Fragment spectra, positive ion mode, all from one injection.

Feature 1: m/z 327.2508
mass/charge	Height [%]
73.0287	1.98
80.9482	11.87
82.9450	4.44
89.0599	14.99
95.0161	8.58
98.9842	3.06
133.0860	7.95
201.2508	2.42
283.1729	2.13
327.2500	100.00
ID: By mass alone: 89.0599 C4H9O2+, 73.0287 C3H5O2+. Commonly read as 89.0599 (polyethylene glycol unit), though other structures fit. No confident formula. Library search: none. Eluted at 280 s.

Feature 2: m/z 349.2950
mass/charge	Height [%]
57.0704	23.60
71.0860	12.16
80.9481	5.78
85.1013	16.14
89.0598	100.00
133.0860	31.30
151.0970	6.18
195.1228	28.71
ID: Fragments: 195.1228 C8H19O5+, 151.0970 C6H15O4+, 85.1013 C6H13+, 71.0860 C5H11+, 57.0704 C4H9+. Likely 2-[2-[2-(2-undecoxyethoxy)ethoxy]ethoxy]ethanol, CCCCCCCCCCCOCCOCCOCCOCCO or a close isomer (C19H40O5, [M+H]+). Likely class: Organooxygen compounds. Eluted at 280 s.
Chance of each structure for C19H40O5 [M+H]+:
0.71 2-[2-[2-(2-undecoxyethoxy)ethoxy]ethoxy]ethanol, CCCCCCCCCCCOCCOCCOCCOCCO
0.29 other

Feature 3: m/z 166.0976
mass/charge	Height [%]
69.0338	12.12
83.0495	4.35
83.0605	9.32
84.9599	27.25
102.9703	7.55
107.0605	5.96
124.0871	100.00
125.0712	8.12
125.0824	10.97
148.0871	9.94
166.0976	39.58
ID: Losses from the precursor: C2H2O to 124.0871. Likely formula C8H11N3O ([M+H]+, ion C8H12N3O+). Eluted at 281 s.

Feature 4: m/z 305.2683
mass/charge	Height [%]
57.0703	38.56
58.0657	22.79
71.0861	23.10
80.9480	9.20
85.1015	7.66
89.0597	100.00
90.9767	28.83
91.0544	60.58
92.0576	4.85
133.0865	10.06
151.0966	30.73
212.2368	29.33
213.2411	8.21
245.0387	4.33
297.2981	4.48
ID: Assigned ions: 151.0966 C6H15O4+, 91.0544 C7H7+, 57.0703 C4H9+. [M+H]+ of C17H36O4; a weak lead is 2-[2-(2-undecoxyethoxy)ethoxy]ethanol, CCCCCCCCCCCOCCOCCOCCO or something close to it. Likely class: Organooxygen compounds. Eluted at 281 s.
Chance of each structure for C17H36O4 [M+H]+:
0.65 2-[2-(2-undecoxyethoxy)ethoxy]ethanol, CCCCCCCCCCCOCCOCCOCCO
0.35 other

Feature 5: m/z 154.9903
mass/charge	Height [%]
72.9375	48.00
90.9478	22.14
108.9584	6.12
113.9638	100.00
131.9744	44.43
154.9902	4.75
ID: Reads as inorganic or metal-containing ion. Eluted at 282 s.

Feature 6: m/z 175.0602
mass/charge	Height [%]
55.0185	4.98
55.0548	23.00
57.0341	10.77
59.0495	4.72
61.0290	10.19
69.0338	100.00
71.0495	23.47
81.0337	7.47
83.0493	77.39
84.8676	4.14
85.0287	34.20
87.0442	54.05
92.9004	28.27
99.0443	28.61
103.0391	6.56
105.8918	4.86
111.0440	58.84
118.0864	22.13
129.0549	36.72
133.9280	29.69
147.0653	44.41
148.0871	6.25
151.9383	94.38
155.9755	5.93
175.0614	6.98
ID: Losses from the precursor: CO to 147.0653, CH2O2 to 129.0549, CH2O2 + H2O to 111.0440. Likely formula C7H10O5 ([M+H]+, ion C7H11O5+). Eluted at 282 s.
Chance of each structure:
0.41 O=COC1COC2C(O)COC12 as [M+H]+
0.06 [2-(3,4-dihydroxyoxolan-2-yl)-2-hydroxyethyl] formate, O=COCC(O)C1OCC(O)C1O as [M+H-H2O]+
0.06 3,5,10,11-tetraoxatricyclo[6.2.1.02,6]undecan-7-ol, OC1C2COC(O2)C2OCOC12 as [M+H]+
0.47 other

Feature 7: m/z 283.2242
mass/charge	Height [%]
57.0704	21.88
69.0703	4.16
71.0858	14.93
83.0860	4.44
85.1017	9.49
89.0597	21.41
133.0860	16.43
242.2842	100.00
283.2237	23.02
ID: Ion formula C15H32NaO3+; adduct and structure open. This ion alone may not settle the call. Much of the strong signal is not assigned to this ion. Eluted at 282 s.

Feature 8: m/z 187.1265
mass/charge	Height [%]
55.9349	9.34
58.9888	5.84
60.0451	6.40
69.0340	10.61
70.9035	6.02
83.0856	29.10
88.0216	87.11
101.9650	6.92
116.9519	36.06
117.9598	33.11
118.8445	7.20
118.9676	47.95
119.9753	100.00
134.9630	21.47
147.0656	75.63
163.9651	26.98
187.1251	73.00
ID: Reads as inorganic or metal-containing ion. This scan alone may not settle the call. Eluted at 283 s.

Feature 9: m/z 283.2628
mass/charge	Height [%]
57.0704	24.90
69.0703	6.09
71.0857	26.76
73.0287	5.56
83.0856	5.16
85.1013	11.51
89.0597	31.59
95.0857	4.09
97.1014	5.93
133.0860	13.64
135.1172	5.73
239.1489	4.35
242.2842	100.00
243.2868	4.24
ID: Ion formula probably C18H35O2+. Much of the strong signal is not assigned to this ion. Eluted at 283 s.

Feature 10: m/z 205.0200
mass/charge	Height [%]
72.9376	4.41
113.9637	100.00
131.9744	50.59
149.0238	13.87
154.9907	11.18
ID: Reads as inorganic or metal-containing ion. Eluted at 285 s.

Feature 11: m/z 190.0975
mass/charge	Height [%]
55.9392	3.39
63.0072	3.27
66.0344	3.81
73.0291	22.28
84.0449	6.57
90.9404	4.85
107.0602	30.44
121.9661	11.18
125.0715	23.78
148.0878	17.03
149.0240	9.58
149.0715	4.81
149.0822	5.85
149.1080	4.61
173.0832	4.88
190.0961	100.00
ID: Losses from the precursor: C2H2O to 148.0878. By mass alone: 125.0715 C6H9N2O+, 107.0602 C6H7N2+, 84.0449 C4H6NO+. Commonly read as 84.0449 (glutamate or glutamine fragment), though other structures fit. No confident formula. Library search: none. Eluted at 285 s.

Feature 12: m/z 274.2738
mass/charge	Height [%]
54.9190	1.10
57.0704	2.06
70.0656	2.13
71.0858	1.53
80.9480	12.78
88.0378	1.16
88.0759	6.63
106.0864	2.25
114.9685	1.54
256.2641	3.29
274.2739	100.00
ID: Losses from the precursor: H2O to 256.2641. Main product ions: 256.2641 C16H34NO+, 71.0858 C5H11+, 57.0704 C4H9+. Ion formula C16H36NO2+; adduct and structure open. Likely class: Fatty Acyls. Eluted at 288 s.

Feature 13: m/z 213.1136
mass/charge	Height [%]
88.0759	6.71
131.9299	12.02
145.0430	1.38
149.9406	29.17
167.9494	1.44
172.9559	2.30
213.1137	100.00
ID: Reads as inorganic or metal-containing ion. Eluted at 289 s.

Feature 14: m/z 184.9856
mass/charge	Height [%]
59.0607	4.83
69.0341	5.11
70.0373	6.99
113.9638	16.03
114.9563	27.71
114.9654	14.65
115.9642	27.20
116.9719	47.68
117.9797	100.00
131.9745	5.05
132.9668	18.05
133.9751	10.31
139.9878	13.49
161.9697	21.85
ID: Reads as inorganic or metal-containing ion. Eluted at 289 s.

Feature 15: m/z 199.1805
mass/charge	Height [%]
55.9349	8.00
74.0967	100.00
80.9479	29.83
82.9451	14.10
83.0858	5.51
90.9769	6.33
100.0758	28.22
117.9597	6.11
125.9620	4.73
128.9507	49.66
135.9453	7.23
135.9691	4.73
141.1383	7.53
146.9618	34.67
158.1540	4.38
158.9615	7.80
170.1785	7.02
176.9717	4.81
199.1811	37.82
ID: Assigned ions: 100.0758 C5H10NO+, 74.0967 C4H12N+. Ion formula probably C11H23N2O+. Eluted at 291 s.

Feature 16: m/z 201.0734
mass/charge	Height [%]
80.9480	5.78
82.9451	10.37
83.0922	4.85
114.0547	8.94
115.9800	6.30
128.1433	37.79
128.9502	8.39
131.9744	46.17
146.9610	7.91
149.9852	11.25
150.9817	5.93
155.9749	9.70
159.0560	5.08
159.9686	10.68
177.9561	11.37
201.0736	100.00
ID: Reads as inorganic or metal-containing ion. Eluted at 291 s.

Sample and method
Mass spectrometer: Q Exactive
Study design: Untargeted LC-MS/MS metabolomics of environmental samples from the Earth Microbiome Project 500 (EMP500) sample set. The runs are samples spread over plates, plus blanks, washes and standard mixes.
Run type: blank
Method: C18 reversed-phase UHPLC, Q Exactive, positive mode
Dataset: EMP 500 Metabolomics
Tags: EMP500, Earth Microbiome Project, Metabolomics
